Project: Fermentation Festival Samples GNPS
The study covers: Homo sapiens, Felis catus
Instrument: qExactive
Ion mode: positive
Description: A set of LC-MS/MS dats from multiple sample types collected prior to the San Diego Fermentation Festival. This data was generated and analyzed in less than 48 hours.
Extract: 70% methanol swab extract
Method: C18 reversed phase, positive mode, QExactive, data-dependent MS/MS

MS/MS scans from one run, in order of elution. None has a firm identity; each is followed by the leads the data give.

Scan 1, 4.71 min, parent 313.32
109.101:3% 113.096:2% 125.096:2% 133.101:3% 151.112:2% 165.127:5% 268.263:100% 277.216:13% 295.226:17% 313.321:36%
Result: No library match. No formula scored well.

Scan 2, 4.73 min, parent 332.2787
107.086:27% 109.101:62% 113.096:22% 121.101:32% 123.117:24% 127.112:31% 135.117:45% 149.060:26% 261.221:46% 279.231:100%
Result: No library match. No formula scored well. Fragments with one fitting formula: 127.112 C8H15O+, 123.117 C9H15+, 113.096 C7H13O+, 109.101 C8H13+, 107.086 C8H11+.

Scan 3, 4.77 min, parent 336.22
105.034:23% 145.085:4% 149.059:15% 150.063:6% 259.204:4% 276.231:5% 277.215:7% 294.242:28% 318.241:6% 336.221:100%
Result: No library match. No formula scored well.

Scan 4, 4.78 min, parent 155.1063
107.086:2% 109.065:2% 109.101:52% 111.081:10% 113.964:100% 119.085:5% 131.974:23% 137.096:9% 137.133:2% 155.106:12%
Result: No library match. No formula scored well. Fragments with one fitting formula: 137.096 C9H13O+, 111.081 C7H11O+, 109.101 C8H13+.

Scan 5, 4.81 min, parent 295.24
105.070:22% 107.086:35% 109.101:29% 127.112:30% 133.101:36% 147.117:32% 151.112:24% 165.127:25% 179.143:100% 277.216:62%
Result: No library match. No formula scored well. Fragments with one fitting formula: 147.117 C11H15+, 133.101 C10H13+, 109.101 C8H13+, 107.086 C8H11+, 105.070 C8H9+.

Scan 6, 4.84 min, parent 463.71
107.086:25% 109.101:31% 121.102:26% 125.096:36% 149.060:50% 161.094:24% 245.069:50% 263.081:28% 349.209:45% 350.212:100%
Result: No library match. No formula scored well. Fragments with one fitting formula: 125.096 C8H13O+, 109.101 C8H13+, 107.086 C8H11+.

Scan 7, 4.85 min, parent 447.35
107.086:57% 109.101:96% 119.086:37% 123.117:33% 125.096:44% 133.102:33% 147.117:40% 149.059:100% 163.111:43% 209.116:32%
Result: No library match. No formula scored well. Fragments with one fitting formula: 147.117 C11H15+, 133.102 C10H13+, 125.096 C8H13O+, 123.117 C9H15+, 119.086 C9H11+, 109.101 C8H13+, 107.086 C8H11+.

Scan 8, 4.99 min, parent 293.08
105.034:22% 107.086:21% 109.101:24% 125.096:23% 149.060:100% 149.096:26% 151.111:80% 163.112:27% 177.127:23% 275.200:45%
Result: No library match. No formula scored well. Fragments with one fitting formula: 151.111 C10H15O+, 149.096 C10H13O+, 125.096 C8H13O+, 109.101 C8H13+, 107.086 C8H11+.

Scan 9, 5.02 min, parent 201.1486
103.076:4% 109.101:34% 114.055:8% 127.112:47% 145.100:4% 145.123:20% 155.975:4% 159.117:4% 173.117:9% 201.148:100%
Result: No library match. No formula scored well. Fragments with one fitting formula: 145.123 C8H17O2+, 145.100 C11H13+, 127.112 C8H15O+, 109.101 C8H13+, 103.076 C5H11O2+.

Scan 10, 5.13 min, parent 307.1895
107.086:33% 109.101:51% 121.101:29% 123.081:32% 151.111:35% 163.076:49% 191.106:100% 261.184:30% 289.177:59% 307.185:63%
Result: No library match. No formula scored well. Fragments with one fitting formula: 151.111 C10H15O+, 123.081 C8H11O+, 109.101 C8H13+.

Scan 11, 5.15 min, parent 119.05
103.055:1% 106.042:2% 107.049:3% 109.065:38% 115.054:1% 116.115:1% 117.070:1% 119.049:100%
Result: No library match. No formula scored well.

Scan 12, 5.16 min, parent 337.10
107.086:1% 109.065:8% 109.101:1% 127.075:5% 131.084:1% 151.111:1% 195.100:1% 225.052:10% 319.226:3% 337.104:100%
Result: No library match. No formula scored well. Fragments with one fitting formula: 127.075 C7H11O2+, 109.101 C8H13+, 109.065 C7H9O+, 107.086 C8H11+.

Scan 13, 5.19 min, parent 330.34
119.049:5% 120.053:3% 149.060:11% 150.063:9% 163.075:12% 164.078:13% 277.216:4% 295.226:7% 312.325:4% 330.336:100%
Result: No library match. No formula scored well.

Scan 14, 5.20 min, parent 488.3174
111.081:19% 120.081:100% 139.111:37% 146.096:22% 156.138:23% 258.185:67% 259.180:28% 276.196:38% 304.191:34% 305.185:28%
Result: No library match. No formula scored well. Fragments with one fitting formula: 156.138 C9H18NO+, 146.096 C10H12N+, 120.081 C8H10N+, 111.081 C7H11O+.

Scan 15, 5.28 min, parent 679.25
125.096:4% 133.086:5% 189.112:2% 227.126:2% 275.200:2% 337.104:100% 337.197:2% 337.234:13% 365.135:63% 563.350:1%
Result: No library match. No formula scored well.
